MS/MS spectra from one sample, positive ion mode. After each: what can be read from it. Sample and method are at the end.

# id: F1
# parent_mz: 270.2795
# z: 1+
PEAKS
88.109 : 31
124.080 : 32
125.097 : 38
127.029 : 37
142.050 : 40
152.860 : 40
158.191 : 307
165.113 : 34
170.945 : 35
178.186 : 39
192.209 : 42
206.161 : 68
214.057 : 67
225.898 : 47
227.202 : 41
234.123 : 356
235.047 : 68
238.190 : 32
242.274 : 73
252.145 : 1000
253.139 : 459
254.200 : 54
Tentative composition C17H36NO+. Much of the strong signal is not assigned to this ion. Elutes at 23.4 min.

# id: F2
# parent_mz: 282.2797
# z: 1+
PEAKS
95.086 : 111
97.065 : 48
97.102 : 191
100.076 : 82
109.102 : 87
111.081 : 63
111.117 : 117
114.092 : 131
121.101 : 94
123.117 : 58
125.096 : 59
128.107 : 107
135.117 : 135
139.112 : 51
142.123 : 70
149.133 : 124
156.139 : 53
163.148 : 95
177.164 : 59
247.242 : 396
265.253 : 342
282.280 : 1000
A weak lead: FA 18:1 amide, C18H35NO, [M+H]+. (p = 0.61). Elutes at 23.6 min.
Peak formulas, by exact mass: 95.086: C7H11+; 97.065: C6H9O+; 97.102: C7H13+; 100.076: C5H10NO+; 109.102: C8H13+; 111.081: C7H11O+; 111.117: C8H15+; 114.092: C6H12NO+; 121.101: C9H13+; 123.117: C9H15+; 125.096: C8H13O+; 128.107: C7H14NO+; 135.117: C10H15+; 139.112: C9H15O+; 142.123: C8H16NO+; 149.133: C11H17+; 156.139: C9H18NO+; 247.242: C18H31+ loss of H2O + NH3; 265.253: C18H33O+ loss of NH3; 282.280: C18H36NO+ precursor

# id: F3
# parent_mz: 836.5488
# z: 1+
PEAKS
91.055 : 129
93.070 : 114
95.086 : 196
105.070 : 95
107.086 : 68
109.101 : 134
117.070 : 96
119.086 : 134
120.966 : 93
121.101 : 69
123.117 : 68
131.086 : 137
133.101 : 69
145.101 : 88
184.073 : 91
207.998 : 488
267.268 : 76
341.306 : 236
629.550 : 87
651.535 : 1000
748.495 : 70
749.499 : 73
Small ions: 145.101 C11H13+, 133.101 C10H13+, 131.086 C10H11+, 123.117 C9H15+, 121.101 C9H13+, 119.086 C9H11+, 117.070 C9H9+, 109.101 C8H13+, 107.086 C8H11+, 105.070 C8H9+, 95.086 C7H11+, 93.070 C7H9+, 91.055 C7H7+. No formula scored well. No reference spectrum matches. Elutes at 21.9 min.

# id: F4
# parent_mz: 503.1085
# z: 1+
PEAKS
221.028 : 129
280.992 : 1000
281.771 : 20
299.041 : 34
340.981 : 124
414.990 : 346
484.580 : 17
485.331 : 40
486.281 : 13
Reads as siloxane background ion. A better scan would help confirm this. (p = 0.93). Elutes at 24.0 min.

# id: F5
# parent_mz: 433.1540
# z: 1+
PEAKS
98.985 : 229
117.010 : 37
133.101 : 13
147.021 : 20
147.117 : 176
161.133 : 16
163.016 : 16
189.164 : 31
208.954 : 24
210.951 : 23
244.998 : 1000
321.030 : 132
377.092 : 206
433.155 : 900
Precursor loses C4H8 to 377.092. Small ions: 147.117 C11H15+. Tentative formulas, best first: C24H27NaO4P+ (92% of fragment height). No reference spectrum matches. Elutes at 20.6 min.

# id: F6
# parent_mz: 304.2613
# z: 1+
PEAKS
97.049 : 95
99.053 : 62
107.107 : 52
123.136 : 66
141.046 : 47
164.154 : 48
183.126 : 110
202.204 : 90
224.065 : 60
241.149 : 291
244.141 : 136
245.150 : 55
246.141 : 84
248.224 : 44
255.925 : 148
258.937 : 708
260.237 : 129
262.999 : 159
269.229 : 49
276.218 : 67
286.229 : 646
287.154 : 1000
Tentative composition C18H35NNaO+. Another ion of the same compound would help confirm this. Much of the strong signal is not assigned to this ion. Elutes at 23.4 min.

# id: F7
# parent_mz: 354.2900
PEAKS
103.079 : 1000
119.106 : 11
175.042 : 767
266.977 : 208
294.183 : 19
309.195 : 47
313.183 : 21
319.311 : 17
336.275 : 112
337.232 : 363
Reads as siloxane background ion. A better scan would help confirm this. (p = 0.93). Elutes at 20.3 min.

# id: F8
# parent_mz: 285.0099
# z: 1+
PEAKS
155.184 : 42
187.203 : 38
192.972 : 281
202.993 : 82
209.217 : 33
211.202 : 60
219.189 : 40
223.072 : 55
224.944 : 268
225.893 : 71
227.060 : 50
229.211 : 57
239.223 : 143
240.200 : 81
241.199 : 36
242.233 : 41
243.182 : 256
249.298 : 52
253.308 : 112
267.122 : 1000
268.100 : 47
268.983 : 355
Reads as inorganic or metal-containing ion. A better scan would help confirm this. (p = 0.78). Elutes at 20.0 min.

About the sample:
Species: Mus musculus
Instrument: LTQ Orbitrap Velos
Time: 2 days
Method: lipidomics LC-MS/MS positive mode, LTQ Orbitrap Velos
Material: lung
Title: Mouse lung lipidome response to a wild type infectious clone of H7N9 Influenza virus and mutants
Tags: omics, lipidomics, H7N9
MassIVE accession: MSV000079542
